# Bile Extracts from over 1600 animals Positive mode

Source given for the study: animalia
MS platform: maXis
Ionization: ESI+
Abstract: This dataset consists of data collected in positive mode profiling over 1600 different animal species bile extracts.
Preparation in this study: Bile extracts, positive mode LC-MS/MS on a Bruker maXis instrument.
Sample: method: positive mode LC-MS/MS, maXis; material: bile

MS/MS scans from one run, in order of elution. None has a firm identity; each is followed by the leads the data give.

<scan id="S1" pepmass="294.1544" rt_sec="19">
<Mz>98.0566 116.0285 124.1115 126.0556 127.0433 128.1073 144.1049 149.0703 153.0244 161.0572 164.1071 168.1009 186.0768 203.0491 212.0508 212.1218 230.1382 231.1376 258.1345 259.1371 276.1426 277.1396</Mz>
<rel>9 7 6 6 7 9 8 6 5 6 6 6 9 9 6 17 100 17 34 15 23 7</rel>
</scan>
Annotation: Likely formula C12H23NO7 ([M+H]+, ion C12H24NO7+).
Assigned peaks: m/z 124.1115 C8H14N+ loss of C4H10O7; m/z 126.0556 C6H8NO2+ loss of C6H16O5; m/z 128.1073 C7H14NO+ loss of C5H10O6; m/z 164.1071 C10H14NO+ loss of C2H10O6; m/z 168.1009 C9H14NO2+ loss of C3H10O5; m/z 230.1382 C11H20NO4+ loss of CH2O2 + H2O; m/z 258.1345 C12H20NO5+ loss of 2 H2O; m/z 276.1426 C12H22NO6+ loss of H2O

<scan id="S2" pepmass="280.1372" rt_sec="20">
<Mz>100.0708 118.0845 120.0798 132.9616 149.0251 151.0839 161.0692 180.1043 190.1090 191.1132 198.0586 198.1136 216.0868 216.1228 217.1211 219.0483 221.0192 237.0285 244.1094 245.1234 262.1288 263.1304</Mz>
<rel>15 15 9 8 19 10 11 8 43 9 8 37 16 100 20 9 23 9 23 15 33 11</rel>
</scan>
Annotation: Likely formula C11H21NO7 ([M+H]+, ion C11H22NO7+). A better scan would help confirm this.
Assigned peaks: m/z 118.0845 C5H12NO2+ loss of C6H10O5; m/z 120.0798 C8H10N+ loss of C3H12O7; m/z 198.0586 C5H12NO7+ loss of C6H10; m/z 198.1136 C10H16NO3+ loss of CH6O4; m/z 216.0868 C9H14NO5+ loss of C2H8O2; m/z 216.1228 C10H18NO4+ loss of CH2O2 + H2O; m/z 262.1288 C11H20NO6+ loss of H2O
Candidates for C11H21NO7 [M+H]+, with the chance of each: CC(C)C(NCC(=O)C(O)C(O)C(O)CO)C(=O)O (0.29); N-(1-Deoxy-1-fructosyl)valine, CC(C)C(NCC1(O)OC(CO)C(O)C1O)C(=O)O (0.07); N-(1-deoxy-fructopyranos-1-yl)-valine betaine, CC(C)C(NCC1(O)OCC(O)C(O)C1O)C(=O)O (0.05); not listed (0.59)

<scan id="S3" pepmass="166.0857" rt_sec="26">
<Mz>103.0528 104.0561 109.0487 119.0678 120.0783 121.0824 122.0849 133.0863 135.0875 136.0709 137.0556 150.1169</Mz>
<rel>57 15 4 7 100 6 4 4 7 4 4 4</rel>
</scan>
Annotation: Tentative composition C9H12NO2+. A better scan would help confirm this.

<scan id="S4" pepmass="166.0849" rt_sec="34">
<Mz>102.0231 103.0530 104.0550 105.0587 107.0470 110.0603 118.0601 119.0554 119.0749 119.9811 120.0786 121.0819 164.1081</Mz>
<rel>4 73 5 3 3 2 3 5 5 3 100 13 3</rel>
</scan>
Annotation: The ion is C9H12NO2+. A better scan would help confirm this.

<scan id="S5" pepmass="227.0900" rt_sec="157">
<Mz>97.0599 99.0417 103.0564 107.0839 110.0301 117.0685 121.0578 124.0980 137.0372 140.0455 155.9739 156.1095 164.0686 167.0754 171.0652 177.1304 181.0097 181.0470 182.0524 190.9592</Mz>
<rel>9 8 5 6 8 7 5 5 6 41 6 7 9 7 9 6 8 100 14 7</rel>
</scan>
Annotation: The ion is C11H15O5+. A better scan would help confirm this. Much of the strong signal is not assigned to this ion.

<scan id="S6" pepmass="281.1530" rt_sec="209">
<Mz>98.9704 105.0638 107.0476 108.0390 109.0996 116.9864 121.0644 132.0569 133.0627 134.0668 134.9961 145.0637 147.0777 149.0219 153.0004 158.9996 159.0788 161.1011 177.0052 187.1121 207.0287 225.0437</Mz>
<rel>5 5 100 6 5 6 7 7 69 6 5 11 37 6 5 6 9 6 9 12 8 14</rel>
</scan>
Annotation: Tentative composition C19H21O2+. The call may need more than this one scan.
Assigned peaks: m/z 107.0476 C7H7O+ loss of C12H14O; m/z 109.0996 C8H13+ loss of C11H8O2; m/z 121.0644 C8H9O+ loss of C11H12O; m/z 145.0637 C10H9O+ loss of C9H12O; m/z 159.0788 C11H11O+ loss of C8H10O; m/z 187.1121 C13H15O+ loss of C6H6O

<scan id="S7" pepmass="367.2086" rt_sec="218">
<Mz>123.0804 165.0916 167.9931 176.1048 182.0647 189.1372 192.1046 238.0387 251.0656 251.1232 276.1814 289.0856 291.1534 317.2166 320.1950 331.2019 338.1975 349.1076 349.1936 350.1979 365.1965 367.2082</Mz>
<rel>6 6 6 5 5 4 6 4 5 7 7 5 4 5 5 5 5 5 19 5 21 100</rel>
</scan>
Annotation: Tentative composition C20H31O6+. A better scan would help confirm this.

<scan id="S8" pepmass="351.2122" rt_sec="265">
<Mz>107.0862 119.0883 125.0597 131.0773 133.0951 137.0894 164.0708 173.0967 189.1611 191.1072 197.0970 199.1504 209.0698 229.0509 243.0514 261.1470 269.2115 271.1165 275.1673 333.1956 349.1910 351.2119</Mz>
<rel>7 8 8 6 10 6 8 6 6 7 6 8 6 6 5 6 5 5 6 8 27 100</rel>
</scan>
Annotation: Neutral losses: C6H10O5 to 189.1611. Small ions: 107.0862 C8H11+. No confident formula. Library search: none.

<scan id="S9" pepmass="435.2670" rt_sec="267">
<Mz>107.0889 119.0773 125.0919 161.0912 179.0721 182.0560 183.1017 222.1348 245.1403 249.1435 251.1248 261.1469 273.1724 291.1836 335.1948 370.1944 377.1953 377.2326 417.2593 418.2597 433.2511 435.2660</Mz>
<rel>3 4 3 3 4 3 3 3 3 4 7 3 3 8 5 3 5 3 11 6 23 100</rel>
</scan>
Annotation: Neutral losses: H2O to 417.2593. Tentative formulas, best first: C20H39N2O8+ (score 0.23, explains 73%). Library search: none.

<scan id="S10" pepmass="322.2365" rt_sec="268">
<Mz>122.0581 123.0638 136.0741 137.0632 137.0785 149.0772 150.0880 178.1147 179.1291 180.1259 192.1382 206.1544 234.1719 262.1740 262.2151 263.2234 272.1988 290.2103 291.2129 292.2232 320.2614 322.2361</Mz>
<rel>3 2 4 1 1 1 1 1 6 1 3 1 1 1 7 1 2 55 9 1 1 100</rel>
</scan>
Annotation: Tentatively methyl 12-(5-hydroxy-6-methyl-2-pyridinyl)dodecanoate, COC(=O)CCCCCCCCCCCc1ccc(O)c(C)n1 or a related isomer (C19H31NO3, [M+H]+).
Assigned peaks: m/z 136.0741 C8H10NO+ loss of C11H22O2; m/z 192.1382 C12H18NO+ loss of C7H14O2; m/z 262.2151 C17H28NO+ loss of C2H4O2; m/z 290.2103 C18H28NO2+ loss of CH4O; m/z 322.2361 C19H32NO3+ (precursor)
Candidates for C19H31NO3 [M+H]+, with the chance of each: methyl 12-(5-hydroxy-6-methyl-2-pyridinyl)dodecanoate, COC(=O)CCCCCCCCCCCc1ccc(O)c(C)n1 (0.27); not listed (0.73)

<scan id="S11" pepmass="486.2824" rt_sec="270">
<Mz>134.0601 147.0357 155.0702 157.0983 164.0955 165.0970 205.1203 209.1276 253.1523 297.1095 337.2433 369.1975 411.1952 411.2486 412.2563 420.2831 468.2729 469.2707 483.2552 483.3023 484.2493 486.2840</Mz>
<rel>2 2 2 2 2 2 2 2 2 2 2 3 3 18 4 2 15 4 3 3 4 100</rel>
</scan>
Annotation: Likely formula C26H41NO6 ([M+Na]+, ion C26H41NNaO6+). Class: Steroids and steroid derivatives. A better scan would help confirm this.
Assigned peaks: m/z 134.0601 C8H8NO+; m/z 155.0702 C8H11O3+; m/z 297.1095 C16H18NaO4+ loss of C10H23NO2; m/z 411.2486 C24H36NaO4+ loss of C2H5NO2; m/z 468.2729 C26H39NNaO5+ loss of H2O; m/z 486.2840 C26H41NNaO6+ (precursor)

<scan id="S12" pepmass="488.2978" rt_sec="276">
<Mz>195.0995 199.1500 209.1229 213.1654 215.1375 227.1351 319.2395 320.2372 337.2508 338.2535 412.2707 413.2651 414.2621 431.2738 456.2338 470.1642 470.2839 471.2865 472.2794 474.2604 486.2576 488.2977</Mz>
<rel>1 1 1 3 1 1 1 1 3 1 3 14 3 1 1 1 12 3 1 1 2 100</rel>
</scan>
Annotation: Tentatively glycocholic acid, CC(CCC(=O)NCC(=O)O)C1CCC2C3C(O)CC4CC(O)CCC4(C)C3CC(O)C12C or a related isomer (C26H43NO6, [M+Na]+). Class: Steroids and steroid derivatives.
Assigned peaks: m/z 213.1654 C16H21+; m/z 412.2707 C22H38NO6+ loss of C4H5Na; m/z 413.2651 C24H38NaO4+ loss of C2H5NO2; m/z 431.2738 C24H40NaO5+ loss of C2H3NO; m/z 470.2839 C26H41NNaO5+ loss of H2O; m/z 488.2977 C26H43NNaO6+ (precursor)

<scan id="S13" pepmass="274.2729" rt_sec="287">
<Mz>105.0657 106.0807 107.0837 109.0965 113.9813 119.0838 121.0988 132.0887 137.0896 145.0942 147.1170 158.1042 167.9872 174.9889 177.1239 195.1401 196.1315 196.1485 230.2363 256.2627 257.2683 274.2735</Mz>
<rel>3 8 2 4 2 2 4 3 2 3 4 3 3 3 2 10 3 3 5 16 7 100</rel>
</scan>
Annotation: Tentative composition C16H36NO2+.

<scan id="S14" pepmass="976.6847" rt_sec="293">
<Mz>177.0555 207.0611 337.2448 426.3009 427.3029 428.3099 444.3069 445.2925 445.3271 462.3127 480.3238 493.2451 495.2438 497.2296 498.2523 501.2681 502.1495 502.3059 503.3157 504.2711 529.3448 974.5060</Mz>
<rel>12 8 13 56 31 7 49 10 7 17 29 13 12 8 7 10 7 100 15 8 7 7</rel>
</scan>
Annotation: Tentative composition C54H94N3O12+. This ion alone may not settle the call.
Assigned peaks: m/z 177.0555 C10H9O3+; m/z 207.0611 C6H11N2O6+; m/z 426.3009 C27H40NO3+; m/z 428.3099 C22H42N3O5+

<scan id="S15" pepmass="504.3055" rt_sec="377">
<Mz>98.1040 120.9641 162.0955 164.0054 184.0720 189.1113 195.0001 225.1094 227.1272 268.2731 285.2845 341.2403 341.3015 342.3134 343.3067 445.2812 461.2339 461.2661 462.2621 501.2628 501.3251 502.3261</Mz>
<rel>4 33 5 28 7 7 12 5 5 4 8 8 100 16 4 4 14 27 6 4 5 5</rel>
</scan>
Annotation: Probably LPE 18:0, C23H48NO7P, as [M+Na]+.
Assigned peaks: m/z 189.1113 C9H17O4+; m/z 225.1094 C10H18NaO4+; m/z 341.3015 C21H41O3+ loss of C2H7NNaO4P; m/z 461.2661 C21H43NaO7P+ loss of C2H5N; m/z 462.2621 C20H42NNaO7P+ loss of C3H6

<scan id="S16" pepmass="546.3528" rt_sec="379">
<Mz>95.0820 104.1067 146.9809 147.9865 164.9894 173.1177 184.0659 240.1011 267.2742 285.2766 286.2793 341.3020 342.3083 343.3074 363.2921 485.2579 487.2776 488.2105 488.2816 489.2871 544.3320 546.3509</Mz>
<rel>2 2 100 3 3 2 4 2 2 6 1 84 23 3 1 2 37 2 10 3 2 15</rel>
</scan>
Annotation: Probably LPC 18:0, C26H54NO7P, as [M+Na]+.
Assigned peaks: m/z 146.9809 C2H5NaO4P+; m/z 285.2766 C18H37O2+; m/z 341.3020 C21H41O3+; m/z 487.2776 C23H45NaO7P+ loss of C3H9N; m/z 546.3509 C26H54NNaO7P+ (precursor)

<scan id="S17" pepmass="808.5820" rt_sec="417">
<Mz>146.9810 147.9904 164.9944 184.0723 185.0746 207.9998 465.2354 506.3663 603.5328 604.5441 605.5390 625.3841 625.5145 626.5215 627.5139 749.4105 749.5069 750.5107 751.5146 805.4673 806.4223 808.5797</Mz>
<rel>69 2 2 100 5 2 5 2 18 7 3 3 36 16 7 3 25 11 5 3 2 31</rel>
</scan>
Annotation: Probably PC 38:5, C46H82NO8P, as [M+H]+. A better scan would help confirm this.
Assigned peaks: m/z 184.0723 C5H15NO4P+; m/z 603.5328 C39H71O4+; m/z 626.5215 C37H73NO4P+ loss of C9H10O4; m/z 749.5069 C43H74O8P+ loss of C3H9N; m/z 808.5797 C46H83NO8P+ (precursor)

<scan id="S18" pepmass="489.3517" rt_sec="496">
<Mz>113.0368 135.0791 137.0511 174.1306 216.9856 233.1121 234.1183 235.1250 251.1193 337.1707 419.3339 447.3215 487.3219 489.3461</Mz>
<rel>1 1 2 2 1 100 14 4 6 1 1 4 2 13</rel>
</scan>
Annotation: Tentative composition C28H50NaO5+. A better scan would help confirm this. Much of the strong signal is not assigned to this ion.

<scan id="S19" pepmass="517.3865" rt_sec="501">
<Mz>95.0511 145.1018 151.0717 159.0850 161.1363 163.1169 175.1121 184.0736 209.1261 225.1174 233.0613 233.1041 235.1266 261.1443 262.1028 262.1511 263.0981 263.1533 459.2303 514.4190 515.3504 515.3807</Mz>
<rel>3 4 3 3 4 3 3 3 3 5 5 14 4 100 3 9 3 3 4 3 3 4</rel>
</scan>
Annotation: Tentative composition C29H55O7+. What was isolated is the M+2 isotope of that ion.

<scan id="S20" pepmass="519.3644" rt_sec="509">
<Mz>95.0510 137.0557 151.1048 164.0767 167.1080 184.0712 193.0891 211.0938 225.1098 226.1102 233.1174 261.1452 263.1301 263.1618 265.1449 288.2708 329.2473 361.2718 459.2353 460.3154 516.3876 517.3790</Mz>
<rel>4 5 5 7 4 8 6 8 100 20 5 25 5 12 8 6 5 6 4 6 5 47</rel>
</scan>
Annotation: Likely formula C29H52O6 ([M+Na]+, ion C29H52NaO6+). A better scan would help confirm this.
Assigned peaks: m/z 137.0557 C6H10NaO2+; m/z 211.0938 C9H16NaO4+; m/z 233.1174 C14H17O3+; m/z 261.1452 C14H22NaO3+; m/z 265.1449 C15H21O4+; m/z 329.2473 C20H34NaO2+ loss of C9H18O4

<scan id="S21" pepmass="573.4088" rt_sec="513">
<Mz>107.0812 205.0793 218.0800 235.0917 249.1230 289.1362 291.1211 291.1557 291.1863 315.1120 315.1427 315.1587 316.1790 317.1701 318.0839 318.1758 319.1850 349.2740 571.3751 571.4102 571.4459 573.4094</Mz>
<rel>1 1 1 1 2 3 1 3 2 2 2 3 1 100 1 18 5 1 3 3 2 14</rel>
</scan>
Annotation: Likely formula C33H58O6 ([M+Na]+, ion C33H58NaO6+).
Assigned peaks: m/z 317.1701 C17H26NaO4+; m/z 319.1850 C17H28NaO4+; m/z 573.4094 C33H58NaO6+ (precursor)

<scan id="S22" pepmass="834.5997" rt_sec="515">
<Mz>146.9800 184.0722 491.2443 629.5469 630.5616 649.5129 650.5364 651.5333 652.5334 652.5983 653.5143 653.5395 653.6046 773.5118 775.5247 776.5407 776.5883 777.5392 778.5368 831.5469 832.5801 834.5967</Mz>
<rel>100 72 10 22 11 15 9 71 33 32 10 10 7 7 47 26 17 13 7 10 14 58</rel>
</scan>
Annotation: The ion is C48H85NO8P+. Class: Glycerophospholipids. A better scan would help confirm this.
Assigned peaks: m/z 184.0722 C5H15NO4P+; m/z 775.5247 C45H76O8P+ loss of C3H9N; m/z 776.5883 C46H83NO6P+ loss of C2H2O2; m/z 777.5392 C45H78O8P+ loss of C3H7N; m/z 778.5368 C44H77NO8P+ loss of C4H8; m/z 834.5967 C48H85NO8P+ (precursor)
